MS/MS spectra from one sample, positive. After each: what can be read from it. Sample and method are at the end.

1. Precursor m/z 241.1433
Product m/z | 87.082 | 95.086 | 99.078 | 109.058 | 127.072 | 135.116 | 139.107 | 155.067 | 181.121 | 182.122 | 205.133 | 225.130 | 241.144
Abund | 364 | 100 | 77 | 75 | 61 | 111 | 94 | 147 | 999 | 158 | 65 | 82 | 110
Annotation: Ion formula probably C13H21O4+. Another ion of the same compound would help confirm this. Estimated probability 0.75. Elutes at 5.0 min.
Peak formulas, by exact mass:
241.144: C13H21O4+ (precursor)
181.121: C11H17O2+ loss of C2H4O2
135.116: C10H15+
95.086: C7H11+
87.082: C5H11O+

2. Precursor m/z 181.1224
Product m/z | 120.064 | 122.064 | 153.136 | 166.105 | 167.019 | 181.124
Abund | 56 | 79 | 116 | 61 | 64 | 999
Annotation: Ion formula probably C11H17O2+. A better scan would help confirm this. Elutes at 5.0 min.

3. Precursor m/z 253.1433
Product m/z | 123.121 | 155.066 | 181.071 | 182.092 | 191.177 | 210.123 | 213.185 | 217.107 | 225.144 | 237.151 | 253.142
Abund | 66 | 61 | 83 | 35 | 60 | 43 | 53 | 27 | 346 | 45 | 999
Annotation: Ion formula C14H21O4+; adduct and structure open. A better scan would help confirm this. Elutes at 5.0 min.

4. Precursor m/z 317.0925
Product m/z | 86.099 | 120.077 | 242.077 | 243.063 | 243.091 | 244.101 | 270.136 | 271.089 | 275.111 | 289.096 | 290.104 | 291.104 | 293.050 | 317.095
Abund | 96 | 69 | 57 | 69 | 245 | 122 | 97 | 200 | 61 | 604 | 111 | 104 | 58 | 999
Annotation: Likely formula C19H12N2O3 ([M+H]+, ion C19H13N2O3+). A better scan would help confirm this. Estimated probability 0.88. Elutes at 5.0 min.
Peak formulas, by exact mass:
317.095: C19H13N2O3+ (precursor)
289.096: C18H13N2O2+ loss of CO
271.089: C18H11N2O+ loss of CH2O2
243.091: C17H11N2+ loss of C2H2O3
Structure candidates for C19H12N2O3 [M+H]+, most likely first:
1-benzoyl-9H-pyrido[3,4-b]indole-3-carboxylic acid, O=C(O)c1cc2c([nH]c3ccccc32)c(C(=O)c2ccccc2)n1 0.36
O=Cc1c2[nH]c3ccc(O)cc3c2cc2[nH]c3ccc(O)cc3c12 0.06
O=Cc1c2[nH]c3ccc(O)cc3c2cc2[nH]c3c(O)cccc3c12 0.05
O=Cc1c2[nH]c3c(O)cccc3c2cc2[nH]c3ccc(O)cc3c12 0.04
something else 0.49

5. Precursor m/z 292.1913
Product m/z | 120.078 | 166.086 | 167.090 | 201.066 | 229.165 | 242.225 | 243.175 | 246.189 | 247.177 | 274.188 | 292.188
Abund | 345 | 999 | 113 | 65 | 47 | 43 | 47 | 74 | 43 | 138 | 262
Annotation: Likely formula C17H25NO3 ([M+H]+, ion C17H26NO3+). A better scan would help confirm this. Estimated probability 0.92. Elutes at 5.1 min.
Peak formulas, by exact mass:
292.188: C17H26NO3+ (precursor)
166.086: C9H12NO2+
Structure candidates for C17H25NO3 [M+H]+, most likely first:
Phe-C8:0, CCCCCCCC(=O)NC(Cc1ccccc1)C(=O)O 0.17
something else 0.83

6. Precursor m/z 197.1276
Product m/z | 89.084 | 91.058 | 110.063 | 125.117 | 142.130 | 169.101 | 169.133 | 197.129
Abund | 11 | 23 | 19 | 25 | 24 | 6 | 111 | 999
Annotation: Ion formula probably C10H17N2O2+. Estimated probability 0.51. Elutes at 5.1 min.
Peak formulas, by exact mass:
197.129: C10H17N2O2+ (precursor)
169.133: C9H17N2O+ loss of CO

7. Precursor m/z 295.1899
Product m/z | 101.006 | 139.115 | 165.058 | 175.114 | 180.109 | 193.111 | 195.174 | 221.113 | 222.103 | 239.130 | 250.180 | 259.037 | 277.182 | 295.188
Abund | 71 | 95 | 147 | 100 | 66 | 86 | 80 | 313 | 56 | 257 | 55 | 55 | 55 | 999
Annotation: Ion formula probably C17H27O4+. Elutes at 5.1 min.

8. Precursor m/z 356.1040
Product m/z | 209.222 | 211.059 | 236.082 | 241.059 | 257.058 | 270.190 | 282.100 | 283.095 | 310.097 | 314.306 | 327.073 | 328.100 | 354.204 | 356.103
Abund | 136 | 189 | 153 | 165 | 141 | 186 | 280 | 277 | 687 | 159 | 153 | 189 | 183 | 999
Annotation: Ion formula probably C21H14N3O3+. A better scan would help confirm this. Elutes at 5.2 min.

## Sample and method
Organism or sample type: Staphylococcus capitis
Mass spectrometer: maXis
Sample metadata: setting: healthy human skin isolate; material: bacterial culture supernatant extract; extract: methanol; medium: Tryptic Soy Broth
Data set: Staphylococcus healthy skin isolates
